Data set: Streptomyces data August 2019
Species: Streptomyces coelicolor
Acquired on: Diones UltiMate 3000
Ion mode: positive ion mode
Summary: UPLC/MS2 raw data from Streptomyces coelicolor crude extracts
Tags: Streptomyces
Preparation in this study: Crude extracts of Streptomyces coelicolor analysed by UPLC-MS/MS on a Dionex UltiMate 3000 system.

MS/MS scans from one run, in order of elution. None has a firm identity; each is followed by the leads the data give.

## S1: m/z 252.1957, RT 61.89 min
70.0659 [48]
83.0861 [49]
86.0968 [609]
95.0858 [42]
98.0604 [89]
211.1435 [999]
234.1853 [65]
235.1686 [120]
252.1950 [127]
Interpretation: Ion formula C15H26NO2+; adduct and structure open. Much of the strong signal is not assigned to this ion.

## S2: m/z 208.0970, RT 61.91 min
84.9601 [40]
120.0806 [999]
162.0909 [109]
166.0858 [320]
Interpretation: [M+H]+ of C11H13NO3; best candidate, uncertain: N-acetylphenylalanine, CC(=O)NC(Cc1ccccc1)C(=O)O. Confidence 0.61.
Peak assignments: 166.0858 = C9H12NO2+ (C2H2O lost); 162.0909 = C10H12NO+ (CH2O2 lost); 120.0806 = C8H10N+ (C3H4O3 lost)
Structure candidates for C11H13NO3 [M+H]+, most likely first: N-acetylphenylalanine, CC(=O)NC(Cc1ccccc1)C(=O)O 0.61; not listed 0.39

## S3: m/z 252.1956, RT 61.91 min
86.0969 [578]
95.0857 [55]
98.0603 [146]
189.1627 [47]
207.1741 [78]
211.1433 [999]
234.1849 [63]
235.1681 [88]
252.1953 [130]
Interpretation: Ion formula C15H26NO2+; adduct and structure open. Much of the strong signal is not assigned to this ion.

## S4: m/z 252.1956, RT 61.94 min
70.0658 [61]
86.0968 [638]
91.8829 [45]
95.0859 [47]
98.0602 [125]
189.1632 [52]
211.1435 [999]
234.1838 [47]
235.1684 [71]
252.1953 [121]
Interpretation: Ion formula C15H26NO2+; adduct and structure open. Much of the strong signal is not assigned to this ion.

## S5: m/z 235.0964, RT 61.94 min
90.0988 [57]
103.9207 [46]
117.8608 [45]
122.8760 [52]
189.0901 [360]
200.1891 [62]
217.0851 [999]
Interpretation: C13H15O4+; most likely C13H14O4 as [M+H]+. No structure assigned. Confidence 0.75.
Peak assignments: 217.0851 = C13H13O3+ (H2O lost); 189.0901 = C12H13O2+ (CH2O2 lost)

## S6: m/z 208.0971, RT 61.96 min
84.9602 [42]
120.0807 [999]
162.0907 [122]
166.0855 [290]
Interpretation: [M+H]+ of C11H13NO3; best candidate, uncertain: N-acetylphenylalanine, CC(=O)NC(Cc1ccccc1)C(=O)O. Confidence 0.61.
Peak assignments: 166.0855 = C9H12NO2+ (C2H2O lost); 162.0907 = C10H12NO+ (CH2O2 lost); 120.0807 = C8H10N+ (C3H4O3 lost)
Structure candidates for C11H13NO3 [M+H]+, most likely first: N-acetylphenylalanine, CC(=O)NC(Cc1ccccc1)C(=O)O 0.61; not listed 0.39

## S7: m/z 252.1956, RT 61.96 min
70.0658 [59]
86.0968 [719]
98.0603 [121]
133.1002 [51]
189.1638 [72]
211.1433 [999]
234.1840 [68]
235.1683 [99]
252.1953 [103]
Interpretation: Ion formula C15H26NO2+; adduct and structure open. Much of the strong signal is not assigned to this ion.

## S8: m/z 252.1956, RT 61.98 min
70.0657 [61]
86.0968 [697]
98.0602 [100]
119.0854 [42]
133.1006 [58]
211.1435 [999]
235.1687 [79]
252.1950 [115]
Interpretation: Ion formula C15H26NO2+; adduct and structure open. Much of the strong signal is not assigned to this ion.

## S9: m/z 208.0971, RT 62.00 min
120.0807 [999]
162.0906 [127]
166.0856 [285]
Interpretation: [M+H]+ of C11H13NO3; best candidate, uncertain: N-acetylphenylalanine, CC(=O)NC(Cc1ccccc1)C(=O)O. Confidence 0.61.
Peak assignments: 166.0856 = C9H12NO2+ (C2H2O lost); 162.0906 = C10H12NO+ (CH2O2 lost); 120.0807 = C8H10N+ (C3H4O3 lost)
Structure candidates for C11H13NO3 [M+H]+, most likely first: N-acetylphenylalanine, CC(=O)NC(Cc1ccccc1)C(=O)O 0.61; not listed 0.39

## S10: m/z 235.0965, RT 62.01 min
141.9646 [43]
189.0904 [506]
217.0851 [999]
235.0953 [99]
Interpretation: C13H15O4+; most likely C13H14O4 as [M+H]+. No structure assigned. Confidence 0.89.
Peak assignments: 235.0953 = precursor; 217.0851 = C13H13O3+ (H2O lost); 189.0904 = C12H13O2+ (CH2O2 lost)
Structure candidates for C13H14O4 [M+H]+, most likely first: Clearanol C, C=C1OC(=O)c2c(O)cc(OC)c(C)c2C1C 0.15; 1-butyl-3-oxo-1H-2-benzofuran-5-carboxylic acid, CCCCC1OC(=O)c2cc(C(=O)O)ccc21 0.06; not listed 0.79

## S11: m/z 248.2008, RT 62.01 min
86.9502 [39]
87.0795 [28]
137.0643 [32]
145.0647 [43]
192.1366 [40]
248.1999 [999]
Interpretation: Ion formula probably C16H26NO+.

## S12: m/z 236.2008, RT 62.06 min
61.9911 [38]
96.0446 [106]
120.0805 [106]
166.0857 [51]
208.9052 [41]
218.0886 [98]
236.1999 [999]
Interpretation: Ion formula C15H26NO+; adduct and structure open.

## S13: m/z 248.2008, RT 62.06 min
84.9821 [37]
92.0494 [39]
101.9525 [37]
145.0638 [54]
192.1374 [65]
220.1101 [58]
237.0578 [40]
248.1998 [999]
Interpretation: Ion formula probably C16H26NO+.

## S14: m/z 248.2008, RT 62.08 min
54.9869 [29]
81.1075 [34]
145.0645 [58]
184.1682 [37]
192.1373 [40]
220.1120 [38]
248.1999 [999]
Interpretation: Ion formula probably C16H26NO+.

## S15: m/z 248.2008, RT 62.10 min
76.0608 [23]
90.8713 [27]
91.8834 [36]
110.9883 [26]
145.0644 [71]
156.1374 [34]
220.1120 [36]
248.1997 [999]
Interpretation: Ion formula probably C16H26NO+.

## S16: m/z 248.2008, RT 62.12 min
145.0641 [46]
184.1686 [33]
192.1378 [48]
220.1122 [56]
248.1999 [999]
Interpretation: Ion formula probably C16H26NO+. A better scan would help confirm this.

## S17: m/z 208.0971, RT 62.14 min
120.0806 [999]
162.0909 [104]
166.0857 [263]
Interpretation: [M+H]+ of C11H13NO3; best candidate, uncertain: N-acetylphenylalanine, CC(=O)NC(Cc1ccccc1)C(=O)O. Confidence 0.61.
Peak assignments: 166.0857 = C9H12NO2+ (C2H2O lost); 162.0909 = C10H12NO+ (CH2O2 lost); 120.0806 = C8H10N+ (C3H4O3 lost)
Structure candidates for C11H13NO3 [M+H]+, most likely first: N-acetylphenylalanine, CC(=O)NC(Cc1ccccc1)C(=O)O 0.61; not listed 0.39

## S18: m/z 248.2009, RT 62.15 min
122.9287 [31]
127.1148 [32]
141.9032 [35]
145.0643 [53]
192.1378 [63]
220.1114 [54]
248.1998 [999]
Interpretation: Ion formula probably C16H26NO+.

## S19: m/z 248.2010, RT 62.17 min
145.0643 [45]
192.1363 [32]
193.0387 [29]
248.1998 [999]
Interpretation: Ion formula C16H26NO+; adduct and structure open. A better scan would help confirm this.

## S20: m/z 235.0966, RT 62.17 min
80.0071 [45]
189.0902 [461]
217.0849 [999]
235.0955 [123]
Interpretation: C13H15O4+; most likely C13H14O4 as [M+H]+. No structure assigned. Confidence 0.87.
Peak assignments: 235.0955 = precursor; 217.0849 = C13H13O3+ (H2O lost); 189.0902 = C12H13O2+ (CH2O2 lost)
Structure candidates for C13H14O4 [M+H]+, most likely first: Clearanol C, C=C1OC(=O)c2c(O)cc(OC)c(C)c2C1C 0.15; not listed 0.85

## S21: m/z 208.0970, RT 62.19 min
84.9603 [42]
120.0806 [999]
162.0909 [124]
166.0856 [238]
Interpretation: [M+H]+ of C11H13NO3; best candidate, uncertain: N-acetylphenylalanine, CC(=O)NC(Cc1ccccc1)C(=O)O. Confidence 0.61.
Peak assignments: 166.0856 = C9H12NO2+ (C2H2O lost); 162.0909 = C10H12NO+ (CH2O2 lost); 120.0806 = C8H10N+ (C3H4O3 lost)
Structure candidates for C11H13NO3 [M+H]+, most likely first: N-acetylphenylalanine, CC(=O)NC(Cc1ccccc1)C(=O)O 0.61; not listed 0.39

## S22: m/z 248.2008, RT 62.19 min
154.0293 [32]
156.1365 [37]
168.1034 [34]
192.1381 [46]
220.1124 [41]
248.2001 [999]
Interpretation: C16H26NO+; most likely C16H25NO as [M+H]+. No structure assigned.

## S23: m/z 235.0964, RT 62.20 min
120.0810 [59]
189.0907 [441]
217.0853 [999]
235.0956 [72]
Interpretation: C13H15O4+; most likely C13H14O4 as [M+H]+. No structure assigned. Confidence 0.81.
Peak assignments: 235.0956 = precursor; 217.0853 = C13H13O3+ (H2O lost); 189.0907 = C12H13O2+ (CH2O2 lost)
Structure candidates for C13H14O4 [M+H]+, most likely first: Clearanol C, C=C1OC(=O)c2c(O)cc(OC)c(C)c2C1C 0.15; not listed 0.85

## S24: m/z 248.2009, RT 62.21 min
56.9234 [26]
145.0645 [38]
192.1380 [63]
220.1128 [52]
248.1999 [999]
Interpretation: Ion formula probably C16H26NO+.

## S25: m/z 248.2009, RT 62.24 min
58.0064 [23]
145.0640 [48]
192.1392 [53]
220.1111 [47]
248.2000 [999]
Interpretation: Ion formula probably C16H26NO+. A better scan would help confirm this.

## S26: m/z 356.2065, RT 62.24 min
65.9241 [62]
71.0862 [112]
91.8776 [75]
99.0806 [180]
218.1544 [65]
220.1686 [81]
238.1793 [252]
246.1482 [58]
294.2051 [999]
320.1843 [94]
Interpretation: C18H30NO6+; most likely C18H29NO6 as [M+H]+. No structure assigned. Confidence 0.77.
Peak assignments: 320.1843 = C18H26NO4+ (2 H2O lost); 294.2051 = C17H28NO3+ (CH2O3 lost); 246.1482 = C15H20NO2+; 238.1793 = C14H24NO2+; 220.1686 = C14H22NO+; 218.1544 = C14H20NO+; 99.0806 = C6H11O+; 71.0862 = C5H11+

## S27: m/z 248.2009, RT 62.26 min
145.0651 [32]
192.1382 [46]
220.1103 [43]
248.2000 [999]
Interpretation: Ion formula probably C16H26NO+.

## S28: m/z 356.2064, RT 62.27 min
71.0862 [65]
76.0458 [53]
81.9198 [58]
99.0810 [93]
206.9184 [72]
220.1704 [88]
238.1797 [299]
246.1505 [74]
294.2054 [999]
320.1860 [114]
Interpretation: C18H30NO6+; most likely C18H29NO6 as [M+H]+. No structure assigned. Confidence 0.78.
Peak assignments: 320.1860 = C18H26NO4+ (2 H2O lost); 294.2054 = C17H28NO3+ (CH2O3 lost); 238.1797 = C14H24NO2+; 220.1704 = C14H22NO+; 99.0810 = C6H11O+; 71.0862 = C5H11+

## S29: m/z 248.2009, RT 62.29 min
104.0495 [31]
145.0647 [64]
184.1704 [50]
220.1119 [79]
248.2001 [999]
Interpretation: C16H26NO+; most likely C16H25NO as [M+H]+. No structure assigned.

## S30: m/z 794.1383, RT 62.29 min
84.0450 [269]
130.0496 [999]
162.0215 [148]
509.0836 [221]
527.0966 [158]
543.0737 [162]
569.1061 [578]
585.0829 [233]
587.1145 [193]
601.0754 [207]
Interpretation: Ion formula probably C37H32NO17S+. A better scan would help confirm this. Confidence 0.71.
Peak assignments: 509.0836 = C29H17O9+; 162.0215 = C5H8NO3S+; 130.0496 = C5H8NO3+; 84.0450 = C4H6NO+
